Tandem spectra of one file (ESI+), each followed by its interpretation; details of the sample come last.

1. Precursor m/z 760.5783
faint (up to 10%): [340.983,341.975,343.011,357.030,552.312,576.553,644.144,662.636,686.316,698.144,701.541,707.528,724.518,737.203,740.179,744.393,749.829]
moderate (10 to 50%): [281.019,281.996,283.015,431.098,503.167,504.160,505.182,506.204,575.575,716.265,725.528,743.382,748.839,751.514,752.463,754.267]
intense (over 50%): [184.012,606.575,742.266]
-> Likely the lipid PC 34:1 (C42H82NO8P, [M+H]+). Some main peaks are unassigned, so the spectrum may be mixed. Elutes at 0.8 min.

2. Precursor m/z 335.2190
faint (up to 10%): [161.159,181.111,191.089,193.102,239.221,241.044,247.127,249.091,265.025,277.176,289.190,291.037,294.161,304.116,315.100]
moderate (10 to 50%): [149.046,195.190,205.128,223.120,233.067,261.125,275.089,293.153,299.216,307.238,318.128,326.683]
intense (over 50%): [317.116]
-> Ion formula C20H31O4+; adduct and structure open. A better scan would help confirm this. Some main peaks are unassigned, so the spectrum may be mixed. Elutes at 2.9 min.

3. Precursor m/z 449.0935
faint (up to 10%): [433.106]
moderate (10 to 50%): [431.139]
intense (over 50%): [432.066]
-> Candidate ion formulas, none certain: C23H17N2O8+ 0.53; C23H22BrN4O+ 0.16; C27H17N2O3S+ 0.13. Precursor loses NH3 to 432.066. Elutes at 2.7 min.

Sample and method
Organism: Homo sapiens
MS platform: LTQ Orbitrap Velos
Preparation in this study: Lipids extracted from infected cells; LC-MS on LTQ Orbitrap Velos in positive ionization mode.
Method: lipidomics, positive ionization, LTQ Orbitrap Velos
Treatment: icSARS-CoV infection
Strain: 2B4
Dose: MOI 5
Time: 24 h post-infection
Material: cells
Title: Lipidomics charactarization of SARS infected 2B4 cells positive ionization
